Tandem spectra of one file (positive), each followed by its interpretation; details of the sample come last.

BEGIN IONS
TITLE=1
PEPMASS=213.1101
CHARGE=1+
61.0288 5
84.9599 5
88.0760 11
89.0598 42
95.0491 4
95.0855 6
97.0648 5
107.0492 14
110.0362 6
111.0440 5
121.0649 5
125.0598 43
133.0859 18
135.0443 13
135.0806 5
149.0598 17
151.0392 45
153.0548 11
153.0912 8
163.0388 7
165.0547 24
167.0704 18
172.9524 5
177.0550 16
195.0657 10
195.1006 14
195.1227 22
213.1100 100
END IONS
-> Tentative composition C9H18NaO4+. This spectrum alone may not be enough to confirm it. Retention 37 s.

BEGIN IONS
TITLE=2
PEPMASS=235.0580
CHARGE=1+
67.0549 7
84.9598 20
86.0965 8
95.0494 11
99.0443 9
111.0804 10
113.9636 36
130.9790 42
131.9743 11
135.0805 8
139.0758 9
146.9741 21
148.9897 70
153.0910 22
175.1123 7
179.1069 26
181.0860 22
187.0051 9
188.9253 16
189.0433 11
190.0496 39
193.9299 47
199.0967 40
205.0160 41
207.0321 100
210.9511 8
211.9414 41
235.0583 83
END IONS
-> Tentative composition C10H12NaO5+. This ion alone may not settle the call. Much of the strong signal is not assigned to this ion. Retention 40 s.

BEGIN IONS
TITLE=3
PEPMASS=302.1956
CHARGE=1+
62.0605 4 C2H8NO+
81.0699 3
84.0809 3
102.0915 88 C5H12NO+
123.1170 20 C9H15+ loss of C6H13NO5
145.0495 6 C6H9O4+ loss of C9H19NO
162.0764 10 C6H12NO4+ loss of C9H16O
187.0279 3
202.1075 34 C9H16NO4+ loss of C6H12O
205.0383 3
215.0594 3
302.1958 100 precursor
END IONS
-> [M+H]+ of C15H27NO5; a weak lead is CC1(C)CC(OC(=O)CCC(=O)O)CC(C)(C)N1CCO or something close to it. Retention 39 s.
Chance of each structure for C15H27NO5 [M+H]+: CC1(C)CC(O)CC(C)(C)N1CCOC(=O)CCC(=O)O (0.30); CC1(C)CC(OC(=O)CCC(=O)O)CC(C)(C)N1CCO (0.30); none of these (0.40)

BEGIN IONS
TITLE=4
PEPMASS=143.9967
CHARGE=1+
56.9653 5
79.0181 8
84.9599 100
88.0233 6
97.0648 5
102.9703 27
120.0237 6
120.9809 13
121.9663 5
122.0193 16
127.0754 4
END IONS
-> Likely inorganic or metal-containing ion. Retention 40 s.

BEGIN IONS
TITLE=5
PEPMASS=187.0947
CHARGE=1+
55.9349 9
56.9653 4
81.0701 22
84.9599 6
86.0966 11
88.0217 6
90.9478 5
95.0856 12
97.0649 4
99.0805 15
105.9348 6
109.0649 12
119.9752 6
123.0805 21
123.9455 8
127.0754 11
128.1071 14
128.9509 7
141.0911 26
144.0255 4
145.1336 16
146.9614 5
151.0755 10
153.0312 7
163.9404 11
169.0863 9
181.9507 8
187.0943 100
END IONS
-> Low-mass fragments fit 109.0649 C7H9O+, 97.0649 C6H9O+, 95.0856 C7H11+. Retention 38 s.

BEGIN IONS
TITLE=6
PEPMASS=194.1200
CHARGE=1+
56.9652 3
58.0657 11 C3H8N+ loss of C8H8O2
59.0496 4 C3H7O+ loss of C8H9NO
87.0441 6 C4H7O2+ loss of C7H9N
89.0600 21
91.0542 2 C7H7+ loss of C4H9NO2
93.0699 2 C7H9+ loss of C4H7NO2
95.0858 4 C7H11+ loss of C4H5NO2
105.0698 5 C8H9+ loss of C3H7NO2
107.0491 3 C7H7O+ loss of C4H9NO
107.0856 4 C8H11+ loss of C3H5NO2
109.9585 2
121.1013 2
133.0647 4 C9H9O+ loss of C2H7NO
133.0860 3
133.1012 2
135.0441 44 C8H7O2+ loss of C3H9N
135.0809 7 C9H11O+ loss of C2H5NO
141.9705 5
142.9783 4
149.0598 6 C9H9O2+ loss of C2H7N
149.0962 4 C10H13O+ loss of CH3NO
161.0601 2
165.0547 4
170.9731 9
176.0702 4
176.1072 8 C11H14NO+ loss of H2O
194.1176 100 precursor
END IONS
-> Ion C11H16NO2+, likely [M+H]+ of C11H15NO2; structure open. Retention 41 s.
Chance of each structure for C11H15NO2 [M+H]+: 4-[2-(methylamino)propyl]benzoic acid, CNC(C)Cc1ccc(C(=O)O)cc1 (0.11); none of these (0.89)

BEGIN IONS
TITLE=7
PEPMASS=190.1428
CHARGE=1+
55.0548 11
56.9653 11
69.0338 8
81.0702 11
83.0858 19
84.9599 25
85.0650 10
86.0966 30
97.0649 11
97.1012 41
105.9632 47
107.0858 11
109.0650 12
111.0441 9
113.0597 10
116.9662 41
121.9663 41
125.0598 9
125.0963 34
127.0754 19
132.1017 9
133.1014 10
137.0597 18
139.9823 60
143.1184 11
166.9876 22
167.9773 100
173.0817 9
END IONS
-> The ion is C9H20NO3+. A better scan would help confirm this. Much of the strong signal is not assigned to this ion. Retention 40 s.

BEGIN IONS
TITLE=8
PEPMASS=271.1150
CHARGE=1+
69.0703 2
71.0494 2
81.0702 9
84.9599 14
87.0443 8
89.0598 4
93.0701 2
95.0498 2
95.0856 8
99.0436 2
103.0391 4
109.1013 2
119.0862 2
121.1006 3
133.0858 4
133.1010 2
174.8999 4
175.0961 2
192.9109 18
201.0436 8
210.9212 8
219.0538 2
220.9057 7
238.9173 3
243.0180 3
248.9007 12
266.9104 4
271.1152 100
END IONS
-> The ion is C11H20NaO6+. A better scan would help confirm this. Retention 41 s.

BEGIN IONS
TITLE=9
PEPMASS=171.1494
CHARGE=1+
55.0548 26 C4H7+ loss of C5H12N2O
69.0702 13 C5H9+ loss of C4H10N2O
71.0495 10 C4H7O+ loss of C5H12N2
72.0447 55 C3H6NO+ loss of C6H13N
79.0544 10 C6H7+ loss of C3H12N2O
81.0701 14 C6H9+ loss of C3H10N2O
83.0493 13 C5H7O+ loss of C4H12N2
83.0857 28 C6H11+ loss of C3H8N2O
88.9528 24
89.0711 75 C3H9N2O+ loss of C6H10
89.9399 13
93.0700 13 C7H9+ loss of C2H10N2O
95.0493 17
97.0650 14 C6H9O+ loss of C3H10N2
97.1014 15 C7H13+ loss of C2H6N2O
107.0856 16 C8H11+ loss of CH8N2O
107.9505 17
109.0648 10
111.0442 21
111.0805 27 C7H11O+ loss of C2H8N2
125.0599 17
125.0961 14 C8H13O+ loss of CH6N2
125.9611 25
130.9665 44
139.0392 23
148.9771 100
153.0912 30
171.1493 93 precursor
END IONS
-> Tentative composition C9H19N2O+. Retention 38 s.

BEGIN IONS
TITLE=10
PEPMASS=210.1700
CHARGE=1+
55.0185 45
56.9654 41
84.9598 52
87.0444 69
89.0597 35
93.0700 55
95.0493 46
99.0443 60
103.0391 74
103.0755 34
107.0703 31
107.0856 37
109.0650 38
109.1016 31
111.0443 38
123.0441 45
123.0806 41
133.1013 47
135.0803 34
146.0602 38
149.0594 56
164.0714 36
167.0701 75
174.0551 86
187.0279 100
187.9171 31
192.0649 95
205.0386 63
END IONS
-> Tentative composition C9H24NO4+. This ion alone may not settle the call. Retention 35 s.

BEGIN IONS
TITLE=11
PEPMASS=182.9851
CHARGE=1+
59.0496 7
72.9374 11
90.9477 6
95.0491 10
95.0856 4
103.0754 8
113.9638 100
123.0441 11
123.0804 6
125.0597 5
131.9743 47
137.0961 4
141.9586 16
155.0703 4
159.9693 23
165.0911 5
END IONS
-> Probably not a sample metabolite as such: iron adduct ion, FeC5H7N2O2+. A better scan would help confirm this. Retention 37 s.

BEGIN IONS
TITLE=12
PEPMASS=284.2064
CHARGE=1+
89.0598 72 C4H9O2+ loss of C8H21NO4
133.0860 62
151.0968 5 C6H15O4+ loss of C6H15NO2
177.1128 11
195.1227 4 C8H19O5+ loss of C4H11NO
239.1491 100 C10H23O6+ loss of C2H7N
240.1533 5
261.0411 4
END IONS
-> [M+NH4]+ of C12H26O6; best candidate, uncertain: 3,6,9,12,15-Pentaoxaheptadecan-1-ol, CCOCCOCCOCCOCCOCCO. Class: Organooxygen compounds. Retention 35 s.
Chance of each structure for C12H26O6 [M+NH4]+: 3,6,9,12,15-Pentaoxaheptadecan-1-ol, CCOCCOCCOCCOCCOCCO (0.54); none of these (0.46)

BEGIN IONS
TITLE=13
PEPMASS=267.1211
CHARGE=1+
69.0703 2 C5H9+ loss of C7H11NaO5
71.0495 2 C4H7O+ loss of C8H13NaO4
81.0702 8 C6H9+ loss of C6H11NaO5
84.9601 3
95.0490 3 C6H7O+ loss of C6H13NaO4
95.0857 3 C7H11+ loss of C5H9NaO5
97.0650 2 C6H9O+ loss of C6H11NaO4
99.0442 4 C5H7O2+ loss of C7H13NaO3
101.0595 2 C5H9O2+ loss of C7H11NaO3
109.0647 3 C7H9O+ loss of C5H11NaO4
109.1015 3 C8H13+ loss of C4H7NaO5
137.0598 2 C8H9O2+ loss of C4H11NaO3
145.1007 2 C11H13+ loss of CH7NaO5
149.0962 3 C10H13O+ loss of C2H7NaO4
167.1071 4 C10H15O2+ loss of C2H5NaO3
189.1278 2
191.1077 2 C12H15O2+ loss of H5NaO3
192.9104 2
201.0441 2
207.1388 2
209.0768 2
209.1178 10 C12H17O3+ loss of H3NaO2
220.9056 3
225.1065 2
231.1390 3
248.1276 3
249.1490 4
267.1203 100 precursor
END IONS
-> Tentative composition C12H20NaO5+. A better scan would help confirm this. Retention 39 s.

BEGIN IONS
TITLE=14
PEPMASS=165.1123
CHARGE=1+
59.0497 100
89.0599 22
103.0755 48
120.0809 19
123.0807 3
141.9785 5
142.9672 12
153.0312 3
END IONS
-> Candidate ion formulas, none certain: C7H17O4+ (49% of fragment height). The first would be C7H16O4 as [M+H]+. Assuming C7H17O4+: main product ions: 103.0755 C5H11O2+, 89.0599 C4H9O2+, 59.0497 C3H7O+. Retention 40 s.

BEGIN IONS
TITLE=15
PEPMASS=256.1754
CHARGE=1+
84.9599 9
89.0598 100 C4H9O2+ (piece *CCOCCO)
133.0860 62
140.0681 9
151.0962 5 C6H15O4+ (piece *OCCOCCOCCO)
176.9383 3
177.1123 7 C8H17O4+ (piece *CCOCCOCCOCCO)
195.1231 4
204.9337 3
215.0591 7
232.9283 9
233.0695 5
239.1491 56 C10H23O6+ loss of NH3
250.9382 7
END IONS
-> Likely pentaethylene glycol, OCCOCCOCCOCCOCCO (C10H22O6, [M+NH4]+). Retention 38 s.
Chance of each structure for C10H22O6 [M+NH4]+: pentaethylene glycol, OCCOCCOCCOCCOCCO (0.82); none of these (0.18)

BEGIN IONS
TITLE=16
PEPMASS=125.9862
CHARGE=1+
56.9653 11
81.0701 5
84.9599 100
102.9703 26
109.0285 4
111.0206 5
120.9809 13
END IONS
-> Probably not a sample metabolite as such: calcium adduct ion, CaC3H4NO2+. Retention 35 s.

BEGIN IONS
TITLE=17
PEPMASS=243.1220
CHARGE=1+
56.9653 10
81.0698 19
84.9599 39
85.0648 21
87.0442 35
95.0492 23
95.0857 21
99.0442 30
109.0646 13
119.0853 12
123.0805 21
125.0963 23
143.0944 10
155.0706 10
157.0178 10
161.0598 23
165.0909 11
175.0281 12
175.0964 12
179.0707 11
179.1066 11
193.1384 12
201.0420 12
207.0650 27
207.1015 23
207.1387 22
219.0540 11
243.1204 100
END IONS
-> Precursor loses 2 H2O to 207.1015, CH2O2 + H2O to 179.1066, C6H10O5 to 81.0698. Low-mass fragments fit 155.0706 C8H11O3+, 125.0963 C8H13O+, 119.0853 C9H11+, 99.0442 C5H7O2+, 95.0857 C7H11+, 87.0442 C4H7O2+, 81.0698 C6H9+. Retention 41 s.

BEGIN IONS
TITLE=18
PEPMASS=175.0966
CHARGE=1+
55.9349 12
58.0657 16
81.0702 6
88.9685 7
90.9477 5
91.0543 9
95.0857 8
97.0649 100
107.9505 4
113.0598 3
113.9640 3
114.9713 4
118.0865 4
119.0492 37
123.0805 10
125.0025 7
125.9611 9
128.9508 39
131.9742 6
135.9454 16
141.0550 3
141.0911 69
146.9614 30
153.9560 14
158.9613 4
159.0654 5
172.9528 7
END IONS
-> Ion C8H15O4+, likely [M+H]+ of C8H14O4; structure open. Retention 39 s.

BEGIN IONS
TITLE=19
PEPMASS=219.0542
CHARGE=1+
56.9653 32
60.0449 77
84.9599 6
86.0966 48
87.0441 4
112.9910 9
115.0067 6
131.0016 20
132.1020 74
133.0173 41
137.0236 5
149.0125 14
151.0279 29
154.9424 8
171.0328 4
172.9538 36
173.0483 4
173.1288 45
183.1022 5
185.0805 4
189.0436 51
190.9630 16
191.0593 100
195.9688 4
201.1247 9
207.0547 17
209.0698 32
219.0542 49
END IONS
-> Probably not a sample metabolite as such: calcium adduct ion, CaC7H15O5+. Retention 40 s.

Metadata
Sample origin: Homo sapiens
Mass spectrometer: Q Exactive
Preparation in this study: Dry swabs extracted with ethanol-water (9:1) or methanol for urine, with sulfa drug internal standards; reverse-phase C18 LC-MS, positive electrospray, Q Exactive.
Method: C18 positive ESI, Q Exactive
Extract: ethanol-water (9:1)
Clinical group: healthy
Material: oral cavity
Data set: Amerindians UrbanizationGradient
Tags: feces, urine, skin, urban
